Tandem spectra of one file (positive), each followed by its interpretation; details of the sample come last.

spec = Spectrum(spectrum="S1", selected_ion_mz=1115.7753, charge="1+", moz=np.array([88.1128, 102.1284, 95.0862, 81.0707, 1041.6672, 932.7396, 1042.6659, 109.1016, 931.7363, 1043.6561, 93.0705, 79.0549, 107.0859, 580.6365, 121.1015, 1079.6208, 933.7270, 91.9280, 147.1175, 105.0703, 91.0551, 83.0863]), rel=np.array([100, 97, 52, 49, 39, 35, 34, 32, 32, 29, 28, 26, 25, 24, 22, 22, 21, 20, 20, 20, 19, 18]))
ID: Fragments with one fitting formula: 147.1175 C11H15+, 121.1015 C9H13+, 109.1016 C8H13+, 107.0859 C8H11+, 105.0703 C8H9+, 102.1284 C6H16N+, 95.0862 C7H11+, 93.0705 C7H9+, 91.0551 C7H7+, 88.1128 C5H14N+, 83.0863 C6H11+, 81.0707 C6H9+, 79.0549 C6H7+. Elutes at 898 s.

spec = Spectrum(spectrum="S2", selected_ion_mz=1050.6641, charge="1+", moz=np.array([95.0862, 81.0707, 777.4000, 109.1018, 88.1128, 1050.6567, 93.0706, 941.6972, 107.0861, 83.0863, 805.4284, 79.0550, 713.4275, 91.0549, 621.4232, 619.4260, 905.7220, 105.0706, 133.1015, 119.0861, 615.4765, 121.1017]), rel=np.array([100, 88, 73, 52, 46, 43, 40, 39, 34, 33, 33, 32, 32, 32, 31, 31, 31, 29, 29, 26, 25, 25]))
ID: Fragments with one fitting formula: 133.1015 C10H13+, 121.1017 C9H13+, 119.0861 C9H11+, 109.1018 C8H13+, 107.0861 C8H11+, 105.0706 C8H9+, 95.0862 C7H11+, 93.0706 C7H9+, 91.0549 C7H7+, 88.1128 C5H14N+, 83.0863 C6H11+, 81.0707 C6H9+, 79.0550 C6H7+. Elutes at 898 s.

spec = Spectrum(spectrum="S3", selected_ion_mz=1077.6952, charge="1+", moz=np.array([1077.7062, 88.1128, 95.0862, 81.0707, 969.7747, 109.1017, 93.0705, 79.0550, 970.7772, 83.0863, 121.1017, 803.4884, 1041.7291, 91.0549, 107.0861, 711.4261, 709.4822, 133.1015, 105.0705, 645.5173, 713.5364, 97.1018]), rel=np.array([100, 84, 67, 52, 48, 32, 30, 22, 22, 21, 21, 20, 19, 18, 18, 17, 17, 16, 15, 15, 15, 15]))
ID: Mass differences fit HCl to 1041.7291. Fragments with one fitting formula: 133.1015 C10H13+, 121.1017 C9H13+, 109.1017 C8H13+, 107.0861 C8H11+, 105.0705 C8H9+, 97.1018 C7H13+, 95.0862 C7H11+, 93.0705 C7H9+, 91.0549 C7H7+, 88.1128 C5H14N+, 83.0863 C6H11+, 81.0707 C6H9+, 79.0550 C6H7+. Elutes at 898 s.

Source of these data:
Source: Homo sapiens
Instrument: Q-Exactive
Preparation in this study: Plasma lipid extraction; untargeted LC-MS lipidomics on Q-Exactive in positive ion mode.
Material: plasma
Clinical group: normal control
Method: positive mode LC-MS, Q-Exactive
Title: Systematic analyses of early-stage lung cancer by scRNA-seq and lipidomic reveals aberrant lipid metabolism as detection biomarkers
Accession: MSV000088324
